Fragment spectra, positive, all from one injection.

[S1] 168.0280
140.033/100 C6H6NO3+ (loss of CO);
168.028/68 precursor;
95.060/31;
94.028/18 C5H4NO+ (loss of C2H2O3);
140.069/14;
122.059/13;
96.044/12 C5H6NO+ (loss of C2O3);
122.023/11 C6H4NO2+ (loss of CH2O2);
150.054/10;
112.086/8;
126.054/7;
94.064/6;
126.021/6;
112.039/5 C5H6NO2+ (loss of C2O2);
144.996/5;
108.044/4;
130.981/4;
150.102/3;
126.065/3;
57.033/2;
98.059/2;
83.060/2
Annotation?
Ion C7H6NO4+, likely [M+H]+ of C7H5NO4; structure open. RT = 70 s.
Possible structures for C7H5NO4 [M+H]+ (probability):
2,6-Pyridinedicarboxylic acid, O=C(O)c1cccc(C(=O)O)n1: 0.13
Lutidinic acid, O=C(O)c1ccnc(C(=O)O)c1: 0.09
Dinicotinic acid, O=C(O)c1cncc(C(=O)O)c1: 0.04
6-formyl-4-oxo-1H-pyridine-2-carboxylic acid, O=Cc1cc(=O)cc(C(=O)O)[nH]1: 0.04
something else: 0.70

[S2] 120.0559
120.056/100 precursor;
79.029/36 C4H3N2+ (loss of C2H3N);
93.045/27 C5H5N2+ (loss of HCN);
68.050/7;
52.019/6 C3H2N+ (loss of C3H4N2);
66.034/3 C4H4N+ (loss of C2H2N2);
105.070/1;
91.054/1
Identity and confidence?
Best ion formula, uncertain: C6H6N3+. RT = 62 s

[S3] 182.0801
94.064/100 C6H8N+ (loss of C3H4O3);
96.044/74 C5H6NO+ (loss of C4H6O2);
136.075/72 C8H10NO+ (loss of CH2O2);
95.060/71;
136.086/65;
154.096/64;
87.043/61 C4H7O2+ (loss of C5H5NO);
182.079/49 precursor;
112.086/28;
123.043/28 C7H7O2+ (loss of C2H5NO);
91.054/22 C7H7+ (loss of C2H5NO3);
119.048/22 C8H7O+ (loss of CH5NO2);
165.053/22 C9H9O3+ (loss of NH3);
67.054/15 C5H7+;
95.049/14 C6H7O+ (loss of C3H5NO2);
164.069/14 C9H10NO2+ (loss of H2O);
122.059/12 C7H8NO+ (loss of C2H4O2);
147.043/10 C9H7O2+ (loss of H2O + NH3);
70.065/9 C4H8N+;
113.963/8;
164.106/7;
119.059/7
Identity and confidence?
Ion C9H12NO3+, likely [M+H]+ of C9H11NO3; structure open. RT = 68 s.
Possible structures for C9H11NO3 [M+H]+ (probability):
Tyrosine, NC(Cc1ccc(O)cc1)C(=O)O: 0.28
something else: 0.72

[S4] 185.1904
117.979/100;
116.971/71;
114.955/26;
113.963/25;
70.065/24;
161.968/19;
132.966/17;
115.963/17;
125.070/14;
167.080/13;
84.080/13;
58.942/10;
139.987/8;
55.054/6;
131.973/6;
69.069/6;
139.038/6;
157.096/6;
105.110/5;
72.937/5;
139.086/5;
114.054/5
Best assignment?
Likely inorganic or metal-containing ion. RT = 63 s

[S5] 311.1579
311.158/100 precursor;
84.080/74 C5H10N+;
166.060/50;
140.069/48 C7H10NO2+;
120.055/24;
130.085/21 C6H12NO2+;
70.065/19 C4H8N+;
126.091/10 C7H12NO+;
182.079/9 C9H12NO3+;
136.075/9 C8H10NO+;
85.064/9 C5H9O+;
84.044/9 C4H6NO+;
86.096/8 C5H12N+;
95.060/8 C5H7N2+;
125.046/8 C6H7NO2+•;
269.147/6 C13H21N2O4+ (loss of C2H2O);
67.054/5 C5H7+;
224.126/5 C12H18NO3+ (loss of C3H5NO2);
114.066/5;
110.096/5 C7H12N+;
95.048/5 C6H7O+;
82.064/4 C5H8N+
Identity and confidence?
Best ion formula, uncertain: C15H23N2O5+. Another ion of the same compound would help confirm this. RT = 83 s

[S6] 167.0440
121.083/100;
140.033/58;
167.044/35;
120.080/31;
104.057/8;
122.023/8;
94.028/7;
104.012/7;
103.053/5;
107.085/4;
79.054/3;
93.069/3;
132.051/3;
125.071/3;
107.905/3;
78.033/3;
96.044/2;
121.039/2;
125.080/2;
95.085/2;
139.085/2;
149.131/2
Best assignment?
Ion C7H7N2O3+, likely [M+H]+ of C7H6N2O3; structure open. Much of the strong signal is not assigned to this ion. RT = 90 s

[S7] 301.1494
301.148/100 precursor;
114.065/78 C4H8N3O+;
70.065/60 C4H8N+;
84.080/41 C5H10N+;
196.107/31 C9H14N3O2+;
74.059/16 C3H8NO+;
116.070/15;
144.076/15 C5H10N3O2+;
283.138/11 C12H19N4O4+ (loss of H2O);
166.060/9 C7H8N3O2+;
72.080/9 C4H10N+;
158.080/8 C7H12NO3+;
56.049/8 C3H6N+;
269.123/7 C11H17N4O4+ (loss of CH4O);
259.138/7 C10H19N4O4+ (loss of C2H2O);
71.049/6 C4H7O+;
164.081/6 C8H10N3O+;
86.096/5 C5H12N+;
112.075/5 C6H10NO+;
242.112/5 C10H16N3O4+ (loss of C2H5NO);
82.064/4 C5H8N+;
130.085/4 C6H12NO2+
Identity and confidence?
Best ion formula, uncertain: C12H21N4O5+. RT = 66 s

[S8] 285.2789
57.070/100 C4H9+;
71.086/54 C5H11+;
285.279/42 precursor;
69.070/31 C5H9+;
55.054/26 C4H7+;
89.060/26;
85.101/23 C6H13+;
103.075/19 C5H11O2+;
95.086/17 C7H11+;
83.086/15 C6H11+;
81.070/13 C6H9+;
67.054/10 C5H7+;
97.101/8 C7H13+;
93.070/8 C7H9+;
109.101/7 C8H13+;
83.049/7 C5H7O+;
107.086/6;
133.022/5;
68.080/4;
217.142/4;
84.942/4
What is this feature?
Tentatively stearic acid, CCCCCCCCCCCCCCCCCC(=O)O or a related isomer (C18H36O2, [M+H]+). RT = 61 s.
Possible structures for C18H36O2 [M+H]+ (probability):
stearic acid, CCCCCCCCCCCCCCCCCC(=O)O: 0.52
ethyl hexadecanoate, CCCCCCCCCCCCCCCC(=O)OCC: 0.06
something else: 0.42

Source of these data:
Species: Mus musculus
MS platform: Q Exactive
Material: feces
Strain: C57BL/6J
Method: Q Exactive
Data set: Hyperglycemic Gut Antibiotic Resilience
Repository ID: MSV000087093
